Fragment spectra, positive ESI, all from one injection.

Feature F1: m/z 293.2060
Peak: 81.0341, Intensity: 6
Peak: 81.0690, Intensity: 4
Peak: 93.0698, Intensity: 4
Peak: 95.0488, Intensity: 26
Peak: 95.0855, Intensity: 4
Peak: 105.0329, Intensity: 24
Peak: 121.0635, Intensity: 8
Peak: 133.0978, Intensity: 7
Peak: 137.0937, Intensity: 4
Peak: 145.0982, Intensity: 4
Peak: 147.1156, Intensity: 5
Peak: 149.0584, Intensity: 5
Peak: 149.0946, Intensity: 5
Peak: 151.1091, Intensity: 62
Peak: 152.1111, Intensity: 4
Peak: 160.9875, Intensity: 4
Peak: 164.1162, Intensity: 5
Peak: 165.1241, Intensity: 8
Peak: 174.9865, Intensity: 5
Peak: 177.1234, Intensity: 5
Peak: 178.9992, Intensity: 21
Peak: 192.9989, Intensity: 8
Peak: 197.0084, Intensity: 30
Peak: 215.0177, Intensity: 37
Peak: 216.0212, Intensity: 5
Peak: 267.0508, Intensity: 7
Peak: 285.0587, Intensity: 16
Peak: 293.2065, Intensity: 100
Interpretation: Best ion formula, uncertain: C16H30NaO3+. A better scan would help confirm this. tR 376 s.

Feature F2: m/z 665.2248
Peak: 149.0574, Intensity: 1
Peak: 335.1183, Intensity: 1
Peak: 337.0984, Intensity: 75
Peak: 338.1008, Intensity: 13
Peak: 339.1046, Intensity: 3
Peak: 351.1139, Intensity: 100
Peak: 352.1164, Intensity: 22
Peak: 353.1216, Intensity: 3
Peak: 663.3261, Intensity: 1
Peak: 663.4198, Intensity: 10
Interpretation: Ranked ion formulas (unconfirmed): C35H37O13+, score 0.14; C28H41O18+, score 0.10. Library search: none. tR 384 s.

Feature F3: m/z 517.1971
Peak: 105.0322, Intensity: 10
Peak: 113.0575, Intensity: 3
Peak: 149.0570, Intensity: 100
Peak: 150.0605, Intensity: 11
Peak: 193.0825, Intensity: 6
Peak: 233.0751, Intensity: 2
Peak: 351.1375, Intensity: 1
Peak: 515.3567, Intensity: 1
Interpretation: Ranked ion formulas (unconfirmed): C25H35NaO8P+, score 0.13. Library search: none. tR 388 s.

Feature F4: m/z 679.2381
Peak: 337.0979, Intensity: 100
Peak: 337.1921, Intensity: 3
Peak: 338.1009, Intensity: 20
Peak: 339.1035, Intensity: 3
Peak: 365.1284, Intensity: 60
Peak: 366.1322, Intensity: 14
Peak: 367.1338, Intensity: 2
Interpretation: Ranked ion formulas (unconfirmed): C34H40NaO13+, score 0.08. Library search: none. tR 394 s.

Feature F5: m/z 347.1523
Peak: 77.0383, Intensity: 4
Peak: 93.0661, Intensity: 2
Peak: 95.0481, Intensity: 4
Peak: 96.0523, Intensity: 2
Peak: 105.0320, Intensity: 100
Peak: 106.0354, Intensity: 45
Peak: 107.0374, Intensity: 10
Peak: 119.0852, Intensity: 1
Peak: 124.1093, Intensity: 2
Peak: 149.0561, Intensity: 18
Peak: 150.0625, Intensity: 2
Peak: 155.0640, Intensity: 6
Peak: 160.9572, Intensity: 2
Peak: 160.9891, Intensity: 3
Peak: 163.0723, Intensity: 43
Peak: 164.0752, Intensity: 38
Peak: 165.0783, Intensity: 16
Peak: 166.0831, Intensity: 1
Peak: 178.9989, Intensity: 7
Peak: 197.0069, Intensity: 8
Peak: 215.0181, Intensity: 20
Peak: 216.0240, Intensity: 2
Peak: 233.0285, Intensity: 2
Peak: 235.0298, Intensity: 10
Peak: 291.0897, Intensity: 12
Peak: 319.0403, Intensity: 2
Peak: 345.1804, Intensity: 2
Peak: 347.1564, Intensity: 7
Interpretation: Best ion formula, uncertain: C19H23O6+. This spectrum alone may not be enough to confirm it. Much of the strong signal is not assigned to this ion. tR 394 s.

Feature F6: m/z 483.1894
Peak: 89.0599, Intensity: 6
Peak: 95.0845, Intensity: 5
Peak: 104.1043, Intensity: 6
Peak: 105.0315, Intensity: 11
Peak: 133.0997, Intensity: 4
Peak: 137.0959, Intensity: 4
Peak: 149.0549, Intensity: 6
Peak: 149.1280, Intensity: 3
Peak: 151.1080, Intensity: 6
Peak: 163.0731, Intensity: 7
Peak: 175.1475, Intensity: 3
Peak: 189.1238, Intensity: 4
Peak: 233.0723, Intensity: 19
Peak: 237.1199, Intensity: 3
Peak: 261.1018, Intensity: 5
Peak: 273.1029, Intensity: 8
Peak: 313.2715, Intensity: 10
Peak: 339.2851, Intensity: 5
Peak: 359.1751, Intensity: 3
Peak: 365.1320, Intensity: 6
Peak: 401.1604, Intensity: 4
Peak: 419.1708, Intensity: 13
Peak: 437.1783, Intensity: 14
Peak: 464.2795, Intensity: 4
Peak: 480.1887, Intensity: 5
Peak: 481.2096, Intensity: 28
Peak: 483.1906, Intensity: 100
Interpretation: Precursor loses CH2O2 + H2O to 419.1708. Low-mass fragments fit 89.0599 C4H9O2+. Formula: undetermined. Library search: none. tR 400 s.

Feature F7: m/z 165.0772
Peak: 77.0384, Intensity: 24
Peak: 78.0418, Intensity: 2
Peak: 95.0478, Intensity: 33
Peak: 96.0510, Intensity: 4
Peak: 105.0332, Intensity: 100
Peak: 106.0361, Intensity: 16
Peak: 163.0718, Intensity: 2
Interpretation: Ranked ion formulas (unconfirmed): C7H9N4O+, score 0.82. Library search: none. tR 406 s.

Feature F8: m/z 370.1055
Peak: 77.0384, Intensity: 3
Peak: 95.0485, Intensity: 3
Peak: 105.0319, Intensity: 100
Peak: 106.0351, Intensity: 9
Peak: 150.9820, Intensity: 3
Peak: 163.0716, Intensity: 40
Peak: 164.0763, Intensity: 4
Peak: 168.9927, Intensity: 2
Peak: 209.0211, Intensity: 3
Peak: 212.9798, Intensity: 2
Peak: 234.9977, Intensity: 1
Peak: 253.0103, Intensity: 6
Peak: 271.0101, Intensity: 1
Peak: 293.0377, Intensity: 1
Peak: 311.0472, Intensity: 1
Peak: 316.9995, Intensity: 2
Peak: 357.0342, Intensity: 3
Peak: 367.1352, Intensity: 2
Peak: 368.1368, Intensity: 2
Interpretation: Best ion formula, uncertain: C18H21KNO5+. Another ion of the same compound would help confirm this. tR 407 s.

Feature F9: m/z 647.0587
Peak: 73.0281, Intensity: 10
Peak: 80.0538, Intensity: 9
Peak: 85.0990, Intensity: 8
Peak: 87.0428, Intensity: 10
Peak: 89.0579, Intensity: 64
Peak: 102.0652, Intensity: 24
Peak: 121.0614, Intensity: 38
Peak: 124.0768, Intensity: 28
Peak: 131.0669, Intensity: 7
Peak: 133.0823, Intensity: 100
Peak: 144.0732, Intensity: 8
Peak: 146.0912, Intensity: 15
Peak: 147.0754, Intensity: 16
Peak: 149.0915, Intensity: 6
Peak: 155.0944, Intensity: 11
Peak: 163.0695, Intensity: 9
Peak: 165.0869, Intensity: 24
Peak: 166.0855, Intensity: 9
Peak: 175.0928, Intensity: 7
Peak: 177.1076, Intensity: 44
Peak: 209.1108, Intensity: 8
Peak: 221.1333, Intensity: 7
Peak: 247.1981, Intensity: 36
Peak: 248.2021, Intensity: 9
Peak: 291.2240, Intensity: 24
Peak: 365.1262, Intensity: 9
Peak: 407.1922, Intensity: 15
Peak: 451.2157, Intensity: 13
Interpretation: Low-mass fragments fit 147.0754 C5H11N2O3+, 146.0912 C5H12N3O2+, 87.0428 C4H7O2+, 73.0281 C3H5O2+. Formula: undetermined. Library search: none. tR 412 s.

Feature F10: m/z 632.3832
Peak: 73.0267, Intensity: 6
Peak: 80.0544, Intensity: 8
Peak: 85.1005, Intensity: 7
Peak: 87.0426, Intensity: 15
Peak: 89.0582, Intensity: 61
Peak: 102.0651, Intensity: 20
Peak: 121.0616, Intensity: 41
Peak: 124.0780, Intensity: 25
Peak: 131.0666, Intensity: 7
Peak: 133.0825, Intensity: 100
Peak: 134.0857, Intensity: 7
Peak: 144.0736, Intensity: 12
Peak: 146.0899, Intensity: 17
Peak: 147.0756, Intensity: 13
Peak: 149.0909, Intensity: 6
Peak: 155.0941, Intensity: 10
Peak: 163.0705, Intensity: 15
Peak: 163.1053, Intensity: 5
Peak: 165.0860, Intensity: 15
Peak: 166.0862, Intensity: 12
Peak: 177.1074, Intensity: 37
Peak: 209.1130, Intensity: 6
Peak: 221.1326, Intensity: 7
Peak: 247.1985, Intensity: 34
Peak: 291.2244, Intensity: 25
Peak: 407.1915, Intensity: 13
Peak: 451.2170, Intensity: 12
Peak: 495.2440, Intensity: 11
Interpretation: Low-mass fragments fit 149.0909 C5H13N2O3+, 147.0756 C5H11N2O3+, 124.0780 C7H10NO+, 89.0582 C4H9O2+, 87.0426 C4H7O2+, 85.1005 C6H13+. Formula: undetermined. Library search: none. tR 413 s.

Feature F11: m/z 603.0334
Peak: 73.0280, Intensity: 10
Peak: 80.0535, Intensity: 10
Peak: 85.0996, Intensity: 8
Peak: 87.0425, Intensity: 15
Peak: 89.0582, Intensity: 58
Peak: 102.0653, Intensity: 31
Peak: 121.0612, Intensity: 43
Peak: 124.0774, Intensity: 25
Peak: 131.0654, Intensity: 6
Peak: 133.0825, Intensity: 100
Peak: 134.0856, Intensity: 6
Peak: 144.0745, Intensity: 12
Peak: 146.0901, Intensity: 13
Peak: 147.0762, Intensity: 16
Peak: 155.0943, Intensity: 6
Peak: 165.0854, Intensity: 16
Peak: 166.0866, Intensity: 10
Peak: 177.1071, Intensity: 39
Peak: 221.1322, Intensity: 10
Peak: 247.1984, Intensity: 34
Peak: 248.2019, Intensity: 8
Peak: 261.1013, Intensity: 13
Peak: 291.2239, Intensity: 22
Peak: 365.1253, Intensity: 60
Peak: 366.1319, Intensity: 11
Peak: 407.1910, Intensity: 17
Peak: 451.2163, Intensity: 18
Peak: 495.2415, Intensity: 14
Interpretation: Low-mass fragments fit 89.0582 C4H9O2+, 87.0425 C4H7O2+, 85.0996 C6H13+, 73.0280 C3H5O2+. Formula: undetermined. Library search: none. tR 413 s.

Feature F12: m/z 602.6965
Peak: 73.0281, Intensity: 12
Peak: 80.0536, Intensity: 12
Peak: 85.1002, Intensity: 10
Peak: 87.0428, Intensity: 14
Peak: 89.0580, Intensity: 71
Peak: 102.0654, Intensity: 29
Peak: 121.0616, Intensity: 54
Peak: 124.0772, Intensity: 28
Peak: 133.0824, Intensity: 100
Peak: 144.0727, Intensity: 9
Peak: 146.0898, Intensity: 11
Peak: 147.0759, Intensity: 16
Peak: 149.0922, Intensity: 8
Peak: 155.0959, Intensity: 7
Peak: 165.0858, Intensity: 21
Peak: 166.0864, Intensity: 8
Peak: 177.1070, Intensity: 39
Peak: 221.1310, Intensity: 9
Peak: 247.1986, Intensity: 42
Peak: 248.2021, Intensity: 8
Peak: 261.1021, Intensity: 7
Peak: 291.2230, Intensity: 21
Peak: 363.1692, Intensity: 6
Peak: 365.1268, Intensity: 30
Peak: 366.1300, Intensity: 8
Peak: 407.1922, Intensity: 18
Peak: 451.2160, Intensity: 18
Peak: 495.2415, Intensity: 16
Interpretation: Low-mass fragments fit 87.0428 C4H7O2+, 85.1002 C6H13+, 73.0281 C3H5O2+. Formula: undetermined. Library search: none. tR 414 s.

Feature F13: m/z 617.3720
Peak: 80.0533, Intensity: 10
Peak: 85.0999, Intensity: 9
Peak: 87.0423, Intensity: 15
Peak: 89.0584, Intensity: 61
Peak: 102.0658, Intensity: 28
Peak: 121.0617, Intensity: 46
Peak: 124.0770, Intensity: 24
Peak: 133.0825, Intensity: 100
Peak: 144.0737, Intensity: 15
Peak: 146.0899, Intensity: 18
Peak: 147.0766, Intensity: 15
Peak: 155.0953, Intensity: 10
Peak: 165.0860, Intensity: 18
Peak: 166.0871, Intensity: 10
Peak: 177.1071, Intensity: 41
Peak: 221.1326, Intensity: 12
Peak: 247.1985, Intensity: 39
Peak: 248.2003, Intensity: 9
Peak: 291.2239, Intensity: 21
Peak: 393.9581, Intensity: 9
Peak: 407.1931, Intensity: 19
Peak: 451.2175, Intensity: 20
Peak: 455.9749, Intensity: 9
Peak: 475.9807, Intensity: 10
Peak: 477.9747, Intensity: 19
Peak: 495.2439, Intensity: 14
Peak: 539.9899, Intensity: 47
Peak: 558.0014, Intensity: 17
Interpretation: Low-mass fragments fit 89.0584 C4H9O2+, 85.0999 C6H13+. Formula: undetermined. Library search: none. tR 414 s.

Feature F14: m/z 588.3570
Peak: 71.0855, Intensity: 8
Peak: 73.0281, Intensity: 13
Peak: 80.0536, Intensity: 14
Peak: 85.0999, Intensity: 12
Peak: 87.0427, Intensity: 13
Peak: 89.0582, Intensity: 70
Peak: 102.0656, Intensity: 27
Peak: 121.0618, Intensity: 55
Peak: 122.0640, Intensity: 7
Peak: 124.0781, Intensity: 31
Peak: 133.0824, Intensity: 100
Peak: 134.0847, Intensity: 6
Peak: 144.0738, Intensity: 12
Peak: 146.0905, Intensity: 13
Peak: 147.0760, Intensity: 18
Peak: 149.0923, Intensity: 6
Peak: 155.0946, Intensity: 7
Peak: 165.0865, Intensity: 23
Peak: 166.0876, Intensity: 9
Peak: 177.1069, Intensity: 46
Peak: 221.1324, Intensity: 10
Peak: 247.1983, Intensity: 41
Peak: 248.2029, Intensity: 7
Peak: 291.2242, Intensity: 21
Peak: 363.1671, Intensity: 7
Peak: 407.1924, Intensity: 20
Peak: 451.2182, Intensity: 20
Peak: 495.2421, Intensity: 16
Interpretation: Low-mass fragments fit 124.0781 C7H10NO+, 87.0427 C4H7O2+, 85.0999 C6H13+, 73.0281 C3H5O2+, 71.0855 C5H11+. Formula: undetermined. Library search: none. tR 414 s.

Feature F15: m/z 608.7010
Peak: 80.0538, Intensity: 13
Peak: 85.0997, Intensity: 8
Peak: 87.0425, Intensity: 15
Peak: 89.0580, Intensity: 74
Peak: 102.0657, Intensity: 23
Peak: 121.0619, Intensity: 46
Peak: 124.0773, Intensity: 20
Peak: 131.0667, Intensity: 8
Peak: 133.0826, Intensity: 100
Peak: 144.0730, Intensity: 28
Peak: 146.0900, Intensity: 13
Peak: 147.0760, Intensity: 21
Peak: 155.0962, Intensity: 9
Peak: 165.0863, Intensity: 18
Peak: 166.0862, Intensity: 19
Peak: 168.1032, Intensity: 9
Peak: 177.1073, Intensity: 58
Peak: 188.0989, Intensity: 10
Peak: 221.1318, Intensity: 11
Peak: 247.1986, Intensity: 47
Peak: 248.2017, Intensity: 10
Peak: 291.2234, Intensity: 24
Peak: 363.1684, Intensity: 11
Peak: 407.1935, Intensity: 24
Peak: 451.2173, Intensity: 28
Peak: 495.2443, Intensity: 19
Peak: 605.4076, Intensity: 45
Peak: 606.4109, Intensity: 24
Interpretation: Low-mass fragments fit 85.0997 C6H13+. Formula: undetermined. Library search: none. tR 414 s.

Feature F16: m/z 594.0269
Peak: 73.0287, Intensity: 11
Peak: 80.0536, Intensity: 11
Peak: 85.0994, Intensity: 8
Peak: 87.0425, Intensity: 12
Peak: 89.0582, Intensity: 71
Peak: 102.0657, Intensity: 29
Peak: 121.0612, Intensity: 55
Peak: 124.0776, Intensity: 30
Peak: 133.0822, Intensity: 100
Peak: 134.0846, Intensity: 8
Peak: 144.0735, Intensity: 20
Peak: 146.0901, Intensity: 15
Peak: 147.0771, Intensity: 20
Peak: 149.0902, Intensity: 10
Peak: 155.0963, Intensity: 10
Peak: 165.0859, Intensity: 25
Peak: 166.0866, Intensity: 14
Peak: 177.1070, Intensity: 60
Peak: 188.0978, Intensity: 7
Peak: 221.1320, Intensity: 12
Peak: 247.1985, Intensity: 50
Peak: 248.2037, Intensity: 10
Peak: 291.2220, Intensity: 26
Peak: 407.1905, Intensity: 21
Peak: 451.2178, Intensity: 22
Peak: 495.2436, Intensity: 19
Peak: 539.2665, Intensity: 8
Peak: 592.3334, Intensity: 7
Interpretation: Low-mass fragments fit 87.0425 C4H7O2+, 73.0287 C3H5O2+. Formula: undetermined. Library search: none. tR 415 s.

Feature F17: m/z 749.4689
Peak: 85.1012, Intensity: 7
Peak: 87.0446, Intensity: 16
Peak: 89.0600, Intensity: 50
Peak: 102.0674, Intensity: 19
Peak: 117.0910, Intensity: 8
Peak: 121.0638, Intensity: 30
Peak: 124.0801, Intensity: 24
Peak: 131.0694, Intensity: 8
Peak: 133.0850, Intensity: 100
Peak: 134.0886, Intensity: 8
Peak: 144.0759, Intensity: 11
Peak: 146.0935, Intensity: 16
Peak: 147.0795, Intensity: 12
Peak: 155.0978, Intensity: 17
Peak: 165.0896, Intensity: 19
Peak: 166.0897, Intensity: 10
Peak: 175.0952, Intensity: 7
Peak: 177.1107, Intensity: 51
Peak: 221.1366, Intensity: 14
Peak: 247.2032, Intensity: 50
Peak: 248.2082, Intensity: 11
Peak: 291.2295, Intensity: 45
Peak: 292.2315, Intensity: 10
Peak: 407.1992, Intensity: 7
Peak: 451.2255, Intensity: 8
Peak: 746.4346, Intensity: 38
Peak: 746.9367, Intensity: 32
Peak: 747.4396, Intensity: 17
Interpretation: Low-mass fragments fit 89.0600 C4H9O2+, 87.0446 C4H7O2+, 85.1012 C6H13+. Formula: undetermined. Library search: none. tR 415 s.

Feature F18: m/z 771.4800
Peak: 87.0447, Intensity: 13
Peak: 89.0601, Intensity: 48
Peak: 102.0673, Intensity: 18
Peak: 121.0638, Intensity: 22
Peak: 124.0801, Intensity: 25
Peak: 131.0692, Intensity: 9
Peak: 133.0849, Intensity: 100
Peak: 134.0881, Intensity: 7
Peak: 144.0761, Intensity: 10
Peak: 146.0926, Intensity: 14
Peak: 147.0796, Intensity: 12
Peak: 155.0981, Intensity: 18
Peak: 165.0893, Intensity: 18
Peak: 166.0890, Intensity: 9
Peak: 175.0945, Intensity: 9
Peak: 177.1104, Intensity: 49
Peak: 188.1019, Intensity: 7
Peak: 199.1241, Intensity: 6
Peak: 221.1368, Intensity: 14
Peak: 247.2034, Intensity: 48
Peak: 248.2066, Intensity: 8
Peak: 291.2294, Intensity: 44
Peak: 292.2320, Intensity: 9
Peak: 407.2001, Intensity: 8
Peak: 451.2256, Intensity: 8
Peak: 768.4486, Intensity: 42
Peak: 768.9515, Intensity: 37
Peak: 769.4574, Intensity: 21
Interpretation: Low-mass fragments fit 89.0601 C4H9O2+, 87.0447 C4H7O2+. Formula: undetermined. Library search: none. tR 416 s.

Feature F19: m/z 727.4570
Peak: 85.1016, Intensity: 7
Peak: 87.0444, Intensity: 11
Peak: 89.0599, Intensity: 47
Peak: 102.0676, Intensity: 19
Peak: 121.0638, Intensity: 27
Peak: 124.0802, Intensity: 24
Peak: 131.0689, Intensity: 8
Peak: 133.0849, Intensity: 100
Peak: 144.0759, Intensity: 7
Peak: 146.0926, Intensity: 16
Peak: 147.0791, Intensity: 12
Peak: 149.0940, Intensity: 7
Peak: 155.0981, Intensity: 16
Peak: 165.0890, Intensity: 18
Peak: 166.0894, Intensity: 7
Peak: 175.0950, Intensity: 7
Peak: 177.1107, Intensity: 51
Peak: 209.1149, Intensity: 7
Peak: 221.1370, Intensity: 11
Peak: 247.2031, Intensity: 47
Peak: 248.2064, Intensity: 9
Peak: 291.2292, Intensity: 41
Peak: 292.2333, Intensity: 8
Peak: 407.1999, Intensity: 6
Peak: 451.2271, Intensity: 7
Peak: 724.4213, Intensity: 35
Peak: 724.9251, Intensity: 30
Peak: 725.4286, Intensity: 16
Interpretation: Low-mass fragments fit 89.0599 C4H9O2+, 87.0444 C4H7O2+, 85.1016 C6H13+. Formula: undetermined. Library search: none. tR 416 s.

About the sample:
Organism: Homo sapiens
Instrument: maXis
Preparation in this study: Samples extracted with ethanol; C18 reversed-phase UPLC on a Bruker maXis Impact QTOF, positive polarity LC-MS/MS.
Clinical group: healthy late preterm infant
Material: feces
Method: C18 RP-UPLC maXis Impact positive mode
